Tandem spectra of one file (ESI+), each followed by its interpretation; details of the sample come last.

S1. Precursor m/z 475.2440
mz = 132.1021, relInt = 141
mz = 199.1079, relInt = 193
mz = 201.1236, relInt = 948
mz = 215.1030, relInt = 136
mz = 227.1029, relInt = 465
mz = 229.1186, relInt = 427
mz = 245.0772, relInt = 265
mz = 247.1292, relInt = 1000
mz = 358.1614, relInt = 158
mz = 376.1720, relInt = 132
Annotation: Low-mass fragments fit 132.1021 C6H14NO2+. tR 1.8 min.

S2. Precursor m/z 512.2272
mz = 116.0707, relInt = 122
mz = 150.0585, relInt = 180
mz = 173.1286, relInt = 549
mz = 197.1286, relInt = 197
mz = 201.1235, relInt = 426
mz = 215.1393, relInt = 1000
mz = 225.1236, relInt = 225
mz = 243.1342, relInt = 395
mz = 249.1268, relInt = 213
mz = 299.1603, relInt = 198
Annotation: Assigned ions: 215.1393 C10H19N2O3+, 173.1286 C8H17N2O2+. C20H38N3O10S+; most likely C20H37N3O10S as [M+H]+. No structure assigned. Estimated probability 0.87. tR 1.8 min.

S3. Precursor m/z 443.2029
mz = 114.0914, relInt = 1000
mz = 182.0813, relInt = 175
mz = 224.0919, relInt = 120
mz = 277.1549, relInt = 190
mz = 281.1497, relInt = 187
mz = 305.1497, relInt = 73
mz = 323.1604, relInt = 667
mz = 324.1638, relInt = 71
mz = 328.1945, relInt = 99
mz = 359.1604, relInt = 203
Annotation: Precursor loses C6H10O5 to 281.1497. Fragments: 359.1604 C19H23N2O5+, 323.1604 C16H23N2O5+, 281.1497 C14H21N2O4+, 277.1549 C15H21N2O3+, 182.0813 C9H12NO3+, 114.0914 C6H12NO+. C20H31N2O9+; most likely C20H30N2O9 as [M+H]+. No structure assigned. Estimated probability 0.74. tR 1.8 min.

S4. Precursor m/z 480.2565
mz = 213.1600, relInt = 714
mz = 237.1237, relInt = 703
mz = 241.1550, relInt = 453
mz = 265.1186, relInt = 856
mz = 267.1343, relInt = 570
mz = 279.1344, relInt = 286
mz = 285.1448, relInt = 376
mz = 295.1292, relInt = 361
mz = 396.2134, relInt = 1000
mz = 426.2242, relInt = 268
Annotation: Precursor loses 3 H2O to 426.2242. tR 1.8 min.

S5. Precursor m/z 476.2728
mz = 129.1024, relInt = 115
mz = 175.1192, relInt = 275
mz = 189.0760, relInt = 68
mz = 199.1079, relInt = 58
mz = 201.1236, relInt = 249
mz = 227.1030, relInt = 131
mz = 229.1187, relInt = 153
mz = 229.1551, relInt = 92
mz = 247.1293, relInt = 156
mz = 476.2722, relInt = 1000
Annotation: Unknown. tR 1.9 min.

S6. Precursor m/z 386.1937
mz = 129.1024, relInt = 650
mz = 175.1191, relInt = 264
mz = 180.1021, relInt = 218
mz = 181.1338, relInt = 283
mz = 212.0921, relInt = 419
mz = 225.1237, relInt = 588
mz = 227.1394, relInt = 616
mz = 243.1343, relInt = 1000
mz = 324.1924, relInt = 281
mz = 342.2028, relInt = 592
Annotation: Main product ions: 342.2028 C16H28N3O5+, 243.1343 C11H19N2O4+, 227.1394 C11H19N2O3+. C17H28N3O7+; most likely C17H27N3O7 as [M+H]+. No structure assigned. Estimated probability 0.90. tR 1.9 min.

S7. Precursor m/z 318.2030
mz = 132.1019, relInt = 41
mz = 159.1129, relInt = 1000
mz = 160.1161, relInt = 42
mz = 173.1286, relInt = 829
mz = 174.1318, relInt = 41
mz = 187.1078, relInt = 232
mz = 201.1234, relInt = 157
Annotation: Assigned ions: 187.1078 C8H15N2O3+, 173.1286 C8H17N2O2+, 159.1129 C7H15N2O2+. C14H28N3O5+; most likely C14H27N3O5 as [M+H]+. No structure assigned. Estimated probability 1.00. tR 1.9 min.
Possible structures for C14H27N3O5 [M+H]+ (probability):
Ser-Val-Leu, CC(C)CC(NC(=O)C(NC(=O)C(N)CO)C(C)C)C(=O)O (25%)
Ser-Val-Ile, CCC(C)C(NC(=O)C(NC(=O)C(N)CO)C(C)C)C(=O)O (12%)
none of these (63%)

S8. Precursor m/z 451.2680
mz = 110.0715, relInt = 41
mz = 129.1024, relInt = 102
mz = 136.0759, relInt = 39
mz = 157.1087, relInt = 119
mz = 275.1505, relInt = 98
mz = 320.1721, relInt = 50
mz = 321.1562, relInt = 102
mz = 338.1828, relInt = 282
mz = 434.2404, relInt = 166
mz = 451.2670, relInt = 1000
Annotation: Tentatively Arg-Tyr-Ile, CCC(C)C(NC(=O)C(Cc1ccc(O)cc1)NC(=O)C(N)CCCN=C(N)N)C(=O)O or a related isomer (C21H34N6O5, [M+H]+). Class: Polypeptides. Estimated probability 0.51. tR 1.9 min.

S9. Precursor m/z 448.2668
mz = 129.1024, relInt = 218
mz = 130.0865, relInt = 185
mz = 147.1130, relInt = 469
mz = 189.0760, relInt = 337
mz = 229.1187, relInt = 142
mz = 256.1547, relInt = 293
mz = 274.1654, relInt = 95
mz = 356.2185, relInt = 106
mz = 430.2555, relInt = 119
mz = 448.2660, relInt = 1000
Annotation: Precursor loses H2O to 430.2555. Assigned ions: 430.2555 C20H36N3O7+, 256.1547 C13H22NO4+, 229.1187 C10H17N2O4+, 189.0760 C8H13O5+, 147.1130 C6H15N2O2+, 130.0865 C6H12NO2+. Best ion formula, uncertain: C20H38N3O8+. Estimated probability 0.62. tR 1.9 min.

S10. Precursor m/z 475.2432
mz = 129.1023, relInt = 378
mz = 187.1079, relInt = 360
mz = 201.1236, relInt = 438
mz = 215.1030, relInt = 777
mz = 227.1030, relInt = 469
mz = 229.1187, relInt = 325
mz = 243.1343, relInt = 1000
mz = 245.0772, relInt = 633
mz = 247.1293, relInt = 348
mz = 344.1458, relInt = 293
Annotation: Candidate ion formulas, none certain: C25H35N2O7+, score 0.15. tR 1.9 min.

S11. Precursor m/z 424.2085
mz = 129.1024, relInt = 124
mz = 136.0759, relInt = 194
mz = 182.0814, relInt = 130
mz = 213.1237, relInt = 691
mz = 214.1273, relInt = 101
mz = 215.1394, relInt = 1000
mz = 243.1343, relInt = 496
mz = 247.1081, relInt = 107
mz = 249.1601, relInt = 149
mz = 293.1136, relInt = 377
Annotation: Peaks explained: 215.1394 C10H19N2O3+, 213.1237 C10H17N2O3+. Tentatively Ile-Tyr-Glu, CCC(C)C(N)C(=O)NC(Cc1ccc(O)cc1)C(=O)NC(CCC(=O)O)C(=O)O or a related isomer (C20H29N3O7, [M+H]+). Estimated probability 0.52. tR 2.0 min.

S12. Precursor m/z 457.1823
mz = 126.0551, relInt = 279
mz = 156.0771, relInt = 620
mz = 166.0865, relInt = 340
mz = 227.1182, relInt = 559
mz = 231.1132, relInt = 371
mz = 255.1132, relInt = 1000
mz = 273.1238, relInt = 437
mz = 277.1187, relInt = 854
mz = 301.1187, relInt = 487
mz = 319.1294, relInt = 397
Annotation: Precursor loses C6H12O6 to 277.1187. Fragments: 277.1187 C14H17N2O4+, 273.1238 C15H17N2O3+, 227.1182 C14H15N2O+. C20H29N2O10+; most likely C20H28N2O10 as [M+H]+. No structure assigned. Estimated probability 0.91. tR 2.0 min.

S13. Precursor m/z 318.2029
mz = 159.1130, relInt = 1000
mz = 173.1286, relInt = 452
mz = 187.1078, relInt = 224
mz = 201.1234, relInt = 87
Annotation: Assigned ions: 173.1286 C8H17N2O2+, 159.1130 C7H15N2O2+. C14H28N3O5+; most likely C14H27N3O5 as [M+H]+. No structure assigned. Estimated probability 1.00. tR 2.0 min.
Possible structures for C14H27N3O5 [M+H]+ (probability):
Ser-Val-Leu, CC(C)CC(NC(=O)C(NC(=O)C(N)CO)C(C)C)C(=O)O (25%)
Ser-Val-Ile, CCC(C)C(NC(=O)C(NC(=O)C(N)CO)C(C)C)C(=O)O (12%)
none of these (63%)

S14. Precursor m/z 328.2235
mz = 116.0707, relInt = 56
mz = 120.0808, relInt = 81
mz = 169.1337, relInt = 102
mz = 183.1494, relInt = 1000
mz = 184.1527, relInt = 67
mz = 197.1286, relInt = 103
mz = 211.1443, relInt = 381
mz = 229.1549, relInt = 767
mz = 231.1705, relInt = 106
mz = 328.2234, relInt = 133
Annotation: Peaks explained: 231.1705 C11H23N2O3+, 229.1549 C11H21N2O3+, 211.1443 C11H19N2O2+, 183.1494 C10H19N2O+. C16H30N3O4+; most likely C16H29N3O4 as [M+H]+. No structure assigned. Estimated probability 0.98. tR 2.0 min.
Possible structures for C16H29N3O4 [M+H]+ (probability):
Diprotin B, CC(C)CC(NC(=O)C1CCCN1C(=O)C(N)C(C)C)C(=O)O (19%)
CCC(C)C(NC(=O)C1CCCN1C(=O)C(N)C(C)C)C(=O)O (9%)
none of these (72%)

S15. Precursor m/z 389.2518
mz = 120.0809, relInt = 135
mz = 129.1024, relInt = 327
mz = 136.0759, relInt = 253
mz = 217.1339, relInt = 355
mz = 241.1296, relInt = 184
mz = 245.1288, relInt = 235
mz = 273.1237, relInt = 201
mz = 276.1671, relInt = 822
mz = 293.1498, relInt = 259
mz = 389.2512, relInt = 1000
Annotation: Fragments: 276.1671 C10H22N5O4+, 245.1288 C14H17N2O2+, 241.1296 C10H17N4O3+, 217.1339 C13H17N2O+. Best ion formula, uncertain: C16H33N6O5+. Estimated probability 0.76. tR 2.0 min.

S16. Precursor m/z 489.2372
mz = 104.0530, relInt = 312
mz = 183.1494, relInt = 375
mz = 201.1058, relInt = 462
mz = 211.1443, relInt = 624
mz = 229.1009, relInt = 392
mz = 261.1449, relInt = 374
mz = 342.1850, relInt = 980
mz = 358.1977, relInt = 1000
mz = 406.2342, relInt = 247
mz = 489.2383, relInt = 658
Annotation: Main product ions: 358.1977 C16H28N3O6+, 342.1850 C16H28N3O3S+, 211.1443 C11H19N2O2+, 201.1058 C9H17N2OS+. Best ion formula, uncertain: C21H37N4O7S+. Estimated probability 0.70. tR 2.0 min.

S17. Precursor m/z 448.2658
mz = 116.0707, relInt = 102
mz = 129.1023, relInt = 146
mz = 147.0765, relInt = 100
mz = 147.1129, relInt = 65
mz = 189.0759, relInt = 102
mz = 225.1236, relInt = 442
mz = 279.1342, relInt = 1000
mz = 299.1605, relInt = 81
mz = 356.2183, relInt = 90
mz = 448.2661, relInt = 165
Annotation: Fragments: 225.1236 C11H17N2O3+, 189.0759 C8H13O5+, 147.0765 C5H11N2O3+, 116.0707 C5H10NO2+. C20H38N3O8+; most likely C20H37N3O8 as [M+H]+. No structure assigned. tR 2.0 min.

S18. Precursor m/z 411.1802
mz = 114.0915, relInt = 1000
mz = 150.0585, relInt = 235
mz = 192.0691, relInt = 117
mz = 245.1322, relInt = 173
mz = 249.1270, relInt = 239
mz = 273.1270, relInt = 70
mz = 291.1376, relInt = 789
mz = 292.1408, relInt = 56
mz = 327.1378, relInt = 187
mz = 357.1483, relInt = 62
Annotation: Precursor loses C6H10O5 to 249.1270. Main product ions: 291.1376 C12H23N2O4S+, 249.1270 C10H21N2O3S+, 150.0585 C5H12NO2S+, 114.0915 C6H12NO+. C16H31N2O8S+; most likely C16H30N2O8S as [M+H]+. No structure assigned. Estimated probability 0.71. tR 2.0 min.

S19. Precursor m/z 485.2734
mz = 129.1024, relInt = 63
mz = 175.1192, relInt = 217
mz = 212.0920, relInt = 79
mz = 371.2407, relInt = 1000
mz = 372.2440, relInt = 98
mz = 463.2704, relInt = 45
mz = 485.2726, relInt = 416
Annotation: Assigned ions: 371.2407 C16H31N6O4+, 212.0920 C10H14NO4+, 175.1192 C6H15N4O2+. Best ion formula, uncertain: C21H37N6O7+. Estimated probability 0.59. tR 2.1 min.

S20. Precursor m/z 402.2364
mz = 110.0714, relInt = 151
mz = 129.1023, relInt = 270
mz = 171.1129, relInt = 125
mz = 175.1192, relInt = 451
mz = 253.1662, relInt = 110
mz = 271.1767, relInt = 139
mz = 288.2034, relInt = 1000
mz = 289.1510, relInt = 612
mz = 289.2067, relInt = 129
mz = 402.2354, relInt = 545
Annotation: Peaks explained: 289.1510 C11H21N4O5+, 288.2034 C12H26N5O3+. Best ion formula, uncertain: C17H32N5O6+. Estimated probability 0.76. tR 2.1 min.

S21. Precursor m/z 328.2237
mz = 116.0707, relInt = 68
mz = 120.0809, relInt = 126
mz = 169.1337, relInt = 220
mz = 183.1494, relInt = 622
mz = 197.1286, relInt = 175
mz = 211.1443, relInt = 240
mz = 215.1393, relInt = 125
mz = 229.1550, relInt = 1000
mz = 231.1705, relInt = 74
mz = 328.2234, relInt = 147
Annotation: Fragments: 229.1550 C11H21N2O3+, 215.1393 C10H19N2O3+, 211.1443 C11H19N2O2+, 197.1286 C10H17N2O2+, 183.1494 C10H19N2O+, 169.1337 C9H17N2O+. C16H30N3O4+; most likely C16H29N3O4 as [M+H]+. No structure assigned. Estimated probability 0.99. tR 2.1 min.
Possible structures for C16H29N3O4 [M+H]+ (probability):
Diprotin B, CC(C)CC(NC(=O)C1CCCN1C(=O)C(N)C(C)C)C(=O)O (19%)
CCC(C)C(NC(=O)C1CCCN1C(=O)C(N)C(C)C)C(=O)O (9%)
none of these (72%)

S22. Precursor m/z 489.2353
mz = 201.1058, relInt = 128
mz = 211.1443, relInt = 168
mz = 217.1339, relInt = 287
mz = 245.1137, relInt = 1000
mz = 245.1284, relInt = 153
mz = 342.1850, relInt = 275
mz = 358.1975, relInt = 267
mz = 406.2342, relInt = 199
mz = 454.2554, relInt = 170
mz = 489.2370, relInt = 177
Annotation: Peaks explained: 406.2342 C21H32N3O5+, 358.1975 C16H28N3O6+, 342.1850 C16H28N3O3S+, 245.1137 C10H17N2O5+, 217.1339 C13H17N2O+, 211.1443 C11H19N2O2+. Best ion formula, uncertain: C21H37N4O7S+. Estimated probability 0.70. tR 2.1 min.

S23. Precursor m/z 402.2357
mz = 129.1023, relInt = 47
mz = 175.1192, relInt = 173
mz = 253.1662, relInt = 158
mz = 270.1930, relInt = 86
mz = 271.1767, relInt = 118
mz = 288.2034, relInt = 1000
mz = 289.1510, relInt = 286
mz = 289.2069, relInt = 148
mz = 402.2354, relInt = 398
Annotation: Main product ions: 289.1510 C11H21N4O5+, 288.2034 C12H26N5O3+, 271.1767 C12H23N4O3+, 270.1930 C12H24N5O2+, 253.1662 C12H21N4O2+, 175.1192 C6H15N4O2+. Best ion formula, uncertain: C17H32N5O6+. Estimated probability 0.76. tR 2.2 min.

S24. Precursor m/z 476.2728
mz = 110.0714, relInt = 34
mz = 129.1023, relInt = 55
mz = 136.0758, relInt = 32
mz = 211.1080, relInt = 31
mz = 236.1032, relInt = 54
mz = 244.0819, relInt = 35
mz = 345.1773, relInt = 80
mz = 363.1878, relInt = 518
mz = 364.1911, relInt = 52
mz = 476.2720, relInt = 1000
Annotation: Low-mass fragments fit 110.0714 C5H8N3+. tR 2.2 min.

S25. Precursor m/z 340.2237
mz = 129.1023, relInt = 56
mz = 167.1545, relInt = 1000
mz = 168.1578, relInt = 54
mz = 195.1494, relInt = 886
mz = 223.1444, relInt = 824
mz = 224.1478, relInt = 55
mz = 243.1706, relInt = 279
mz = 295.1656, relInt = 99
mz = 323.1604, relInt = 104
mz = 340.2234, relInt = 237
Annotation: Main product ions: 195.1494 C11H19N2O+, 167.1545 C10H19N2+. Best ion formula, uncertain: C17H30N3O4+. Estimated probability 0.78. tR 2.2 min.

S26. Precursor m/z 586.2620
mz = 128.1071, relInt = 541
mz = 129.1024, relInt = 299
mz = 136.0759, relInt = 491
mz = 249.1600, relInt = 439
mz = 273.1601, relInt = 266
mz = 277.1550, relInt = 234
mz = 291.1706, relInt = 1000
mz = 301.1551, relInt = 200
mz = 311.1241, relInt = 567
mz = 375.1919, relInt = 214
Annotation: Fragments: 311.1241 C14H19N2O6+, 291.1706 C16H23N2O3+, 128.1071 C7H14NO+. Best ion formula, uncertain: C26H40N3O12+. Estimated probability 0.55. tR 2.2 min.

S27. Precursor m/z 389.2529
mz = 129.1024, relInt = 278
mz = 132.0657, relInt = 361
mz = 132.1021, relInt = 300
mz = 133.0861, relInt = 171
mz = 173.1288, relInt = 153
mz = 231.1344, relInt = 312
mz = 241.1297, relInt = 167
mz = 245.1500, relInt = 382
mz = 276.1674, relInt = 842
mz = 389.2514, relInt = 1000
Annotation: Fragment formulas: 276.1674 C10H22N5O4+, 245.1500 C11H21N2O4+, 132.0657 C5H10NO3+. Best ion formula, uncertain: C16H33N6O5+. Estimated probability 0.67. tR 2.2 min.

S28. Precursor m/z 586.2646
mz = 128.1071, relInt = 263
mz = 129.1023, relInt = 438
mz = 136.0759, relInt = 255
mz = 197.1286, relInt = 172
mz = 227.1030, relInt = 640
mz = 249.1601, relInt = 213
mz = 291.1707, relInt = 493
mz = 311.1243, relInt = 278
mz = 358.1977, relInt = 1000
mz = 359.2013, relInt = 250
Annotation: Low-mass fragments fit 128.1071 C7H14NO+. tR 2.3 min.

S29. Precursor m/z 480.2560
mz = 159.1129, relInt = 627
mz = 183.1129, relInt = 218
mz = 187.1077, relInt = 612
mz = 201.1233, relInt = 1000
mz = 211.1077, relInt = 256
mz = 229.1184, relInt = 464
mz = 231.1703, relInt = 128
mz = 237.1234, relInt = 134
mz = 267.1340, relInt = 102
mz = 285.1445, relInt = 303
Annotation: Peaks explained: 285.1445 C13H21N2O5+, 229.1184 C10H17N2O4+, 211.1077 C10H15N2O3+, 201.1233 C9H17N2O3+, 187.1077 C8H15N2O3+, 159.1129 C7H15N2O2+. C20H38N3O10+; most likely C20H37N3O10 as [M+H]+. No structure assigned. Estimated probability 0.79. tR 2.3 min.

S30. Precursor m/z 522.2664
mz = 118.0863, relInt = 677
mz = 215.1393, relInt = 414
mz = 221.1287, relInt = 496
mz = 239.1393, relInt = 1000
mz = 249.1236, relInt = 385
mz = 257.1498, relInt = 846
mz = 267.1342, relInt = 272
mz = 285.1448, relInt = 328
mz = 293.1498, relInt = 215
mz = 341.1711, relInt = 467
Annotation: Fragment formulas: 341.1711 C16H25N2O6+, 257.1498 C12H21N2O4+, 239.1393 C12H19N2O3+, 221.1287 C12H17N2O2+, 215.1393 C10H19N2O3+, 118.0863 C5H12NO2+. Best ion formula, uncertain: C22H40N3O11+. Estimated probability 0.67. tR 2.3 min.

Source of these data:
Organism or sample type: Mitsuaria sp. PDC51
Acquired on: Q Exactive
Study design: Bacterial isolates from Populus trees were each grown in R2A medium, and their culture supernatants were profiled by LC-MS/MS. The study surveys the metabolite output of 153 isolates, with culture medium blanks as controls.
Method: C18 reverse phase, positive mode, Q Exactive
Material: culture supernatant
Strain: Mitsuaria sp. PDC51
Medium: R2A
Extract: methanol-water (1:1)
Study: Populus trees 153 microbial isolates
